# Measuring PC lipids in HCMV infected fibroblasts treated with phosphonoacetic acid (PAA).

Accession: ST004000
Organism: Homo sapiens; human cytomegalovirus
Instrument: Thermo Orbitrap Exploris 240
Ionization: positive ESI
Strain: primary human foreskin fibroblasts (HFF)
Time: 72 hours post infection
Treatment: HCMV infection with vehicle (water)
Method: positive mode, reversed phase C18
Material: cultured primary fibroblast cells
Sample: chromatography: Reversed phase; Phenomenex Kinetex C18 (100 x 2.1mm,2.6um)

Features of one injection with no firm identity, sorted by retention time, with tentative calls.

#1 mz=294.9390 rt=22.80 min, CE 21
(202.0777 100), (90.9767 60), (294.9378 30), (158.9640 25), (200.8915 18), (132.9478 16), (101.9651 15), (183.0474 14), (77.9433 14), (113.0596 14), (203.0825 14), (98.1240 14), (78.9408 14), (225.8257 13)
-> Probably not a sample metabolite as such: salt cluster ion, C4O4F6Na3+. Confidence 0.95.

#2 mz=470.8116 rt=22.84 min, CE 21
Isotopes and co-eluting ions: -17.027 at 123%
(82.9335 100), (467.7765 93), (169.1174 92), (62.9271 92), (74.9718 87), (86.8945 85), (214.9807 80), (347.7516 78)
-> Likely inorganic or metal-containing ion. Confidence 0.65.

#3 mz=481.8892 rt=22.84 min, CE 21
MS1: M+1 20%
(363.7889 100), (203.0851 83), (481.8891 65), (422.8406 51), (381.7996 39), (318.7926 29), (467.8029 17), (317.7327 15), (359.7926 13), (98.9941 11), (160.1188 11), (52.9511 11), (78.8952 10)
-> Likely inorganic or metal-containing ion. Confidence 0.80.

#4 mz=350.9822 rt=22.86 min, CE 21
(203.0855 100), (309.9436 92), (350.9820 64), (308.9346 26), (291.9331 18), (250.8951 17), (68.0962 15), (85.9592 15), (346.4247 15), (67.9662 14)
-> Likely inorganic or metal-containing ion. Confidence 0.80.

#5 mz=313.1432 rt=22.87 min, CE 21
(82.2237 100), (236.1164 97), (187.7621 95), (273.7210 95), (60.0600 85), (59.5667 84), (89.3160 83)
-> Ion formula probably C19H21O4+. A better scan would help confirm this. Much of the strong signal is not assigned to this ion.

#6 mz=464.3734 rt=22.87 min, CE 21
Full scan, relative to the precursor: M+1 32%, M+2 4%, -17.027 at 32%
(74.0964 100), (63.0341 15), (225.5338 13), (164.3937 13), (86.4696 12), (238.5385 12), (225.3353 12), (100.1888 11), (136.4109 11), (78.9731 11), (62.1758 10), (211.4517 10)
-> Ion formula probably C28H50NO4+. Much of the strong signal is not assigned to this ion.

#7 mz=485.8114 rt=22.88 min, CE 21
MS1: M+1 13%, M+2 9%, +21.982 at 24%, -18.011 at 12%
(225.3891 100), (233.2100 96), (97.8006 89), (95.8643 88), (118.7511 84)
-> Likely inorganic or metal-containing ion. A better scan would help confirm this. Confidence 0.78.

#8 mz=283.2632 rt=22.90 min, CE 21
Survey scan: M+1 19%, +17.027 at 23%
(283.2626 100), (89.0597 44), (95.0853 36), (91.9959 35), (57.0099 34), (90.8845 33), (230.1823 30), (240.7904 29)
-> The ion is C18H35O2+.

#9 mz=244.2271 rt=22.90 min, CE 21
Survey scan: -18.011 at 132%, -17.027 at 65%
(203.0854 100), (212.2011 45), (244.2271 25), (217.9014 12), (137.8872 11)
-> The ion is C14H30NO2+. A better scan would help confirm this. Much of the strong signal is not assigned to this ion.

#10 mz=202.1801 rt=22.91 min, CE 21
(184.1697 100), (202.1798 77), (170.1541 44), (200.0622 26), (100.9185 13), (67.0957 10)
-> Ion C11H24NO2+, likely [M+H]+ of C11H23NO2; structure open. Confidence 0.75.
Possible structures for C11H23NO2 [M+H]+ (probability): 11-aminoundecanoicacid, NCCCCCCCCCCC(=O)O 0.30 | something else 0.70
Fragment ions: 202.1798 C11H24NO2+ (precursor) | 184.1697 C11H22NO+ (loss of H2O) | 170.1541 C10H20NO+ (loss of CH4O)

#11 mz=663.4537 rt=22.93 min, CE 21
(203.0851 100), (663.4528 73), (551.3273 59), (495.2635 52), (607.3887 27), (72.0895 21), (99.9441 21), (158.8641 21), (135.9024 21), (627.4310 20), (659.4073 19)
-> [M+H]+ of C42H63O4P; probably Tris(2,4-di-tert-butylphenyl)phosphate, CC(C)(C)c1ccc(OP(=O)(Oc2ccc(C(C)(C)C)cc2C(C)(C)C)Oc2ccc(C(C)(C)C)cc2C(C)(C)C)c(C(C)(C)C)c1 or a near isomer.

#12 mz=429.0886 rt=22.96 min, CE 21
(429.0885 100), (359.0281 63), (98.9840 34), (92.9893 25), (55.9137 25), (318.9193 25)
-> Ion formula probably C25H18O5P+. Possibly formed in the source. The spectrum may be mixed.

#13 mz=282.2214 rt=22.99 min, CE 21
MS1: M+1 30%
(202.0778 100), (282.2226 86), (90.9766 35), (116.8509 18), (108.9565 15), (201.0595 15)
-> Ion formula probably C20H28N+. Much of the strong signal is not assigned to this ion.

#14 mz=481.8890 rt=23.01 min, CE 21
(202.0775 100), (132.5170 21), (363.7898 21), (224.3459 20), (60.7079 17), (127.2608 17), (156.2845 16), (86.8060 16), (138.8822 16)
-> Likely inorganic or metal-containing ion. A better scan would help confirm this. Confidence 0.78. The spectrum may be mixed.

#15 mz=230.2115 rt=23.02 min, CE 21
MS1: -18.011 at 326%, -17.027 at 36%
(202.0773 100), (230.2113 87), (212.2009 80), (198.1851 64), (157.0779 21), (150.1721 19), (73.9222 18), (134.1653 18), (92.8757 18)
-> Ion formula probably C13H28NO2+.

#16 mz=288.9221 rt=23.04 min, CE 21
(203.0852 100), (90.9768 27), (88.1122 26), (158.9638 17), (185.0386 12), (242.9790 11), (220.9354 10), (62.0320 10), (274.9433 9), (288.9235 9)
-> Likely inorganic or metal-containing ion. Confidence 0.80. The spectrum may be mixed.

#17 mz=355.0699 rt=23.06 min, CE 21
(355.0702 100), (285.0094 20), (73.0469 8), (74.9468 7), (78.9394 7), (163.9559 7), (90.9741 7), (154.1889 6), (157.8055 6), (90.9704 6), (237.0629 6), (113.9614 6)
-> Likely siloxane background ion. A better scan would help confirm this. Confidence 0.93.

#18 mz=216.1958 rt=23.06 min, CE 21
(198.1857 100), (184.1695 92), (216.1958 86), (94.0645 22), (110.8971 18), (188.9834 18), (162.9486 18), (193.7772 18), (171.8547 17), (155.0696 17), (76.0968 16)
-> The ion is C12H26NO2+. A better scan would help confirm this. Confidence 0.97.
Fragment ions: 216.1958 C12H26NO2+ (precursor) | 198.1857 C12H24NO+ (loss of H2O) | 184.1695 C11H22NO+ (loss of CH4O) | 94.0645 C6H8N+

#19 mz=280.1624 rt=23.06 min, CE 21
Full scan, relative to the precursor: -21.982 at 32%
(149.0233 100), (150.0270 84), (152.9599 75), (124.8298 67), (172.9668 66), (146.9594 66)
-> The ion is C16H23O4+. The selected precursor is its M+1 isotope peak.

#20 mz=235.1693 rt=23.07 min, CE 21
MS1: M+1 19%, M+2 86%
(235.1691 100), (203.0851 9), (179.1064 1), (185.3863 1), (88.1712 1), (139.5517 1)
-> Ion formula probably C15H23O2+. A better scan would help confirm this.

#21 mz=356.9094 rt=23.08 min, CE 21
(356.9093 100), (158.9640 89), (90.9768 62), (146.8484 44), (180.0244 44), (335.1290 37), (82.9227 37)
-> Likely inorganic or metal-containing ion. Confidence 0.65.

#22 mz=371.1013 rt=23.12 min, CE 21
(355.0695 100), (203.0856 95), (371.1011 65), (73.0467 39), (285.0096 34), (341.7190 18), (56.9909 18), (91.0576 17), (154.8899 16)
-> Likely siloxane background ion. Confidence 0.95.

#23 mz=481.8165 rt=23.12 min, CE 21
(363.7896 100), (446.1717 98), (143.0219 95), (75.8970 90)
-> Likely inorganic or metal-containing ion. A better scan would help confirm this. Confidence 0.78.

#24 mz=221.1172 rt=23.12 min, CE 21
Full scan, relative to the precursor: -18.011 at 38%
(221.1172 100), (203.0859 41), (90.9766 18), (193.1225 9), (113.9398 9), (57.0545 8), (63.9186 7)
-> Ion formula probably C13H17O3+. Possibly formed in the source.

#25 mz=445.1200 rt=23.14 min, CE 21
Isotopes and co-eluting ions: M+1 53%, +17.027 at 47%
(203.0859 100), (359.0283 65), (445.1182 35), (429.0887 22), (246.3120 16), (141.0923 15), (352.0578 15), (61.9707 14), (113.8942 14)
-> Likely siloxane background ion. A better scan would help confirm this. Confidence 0.93.
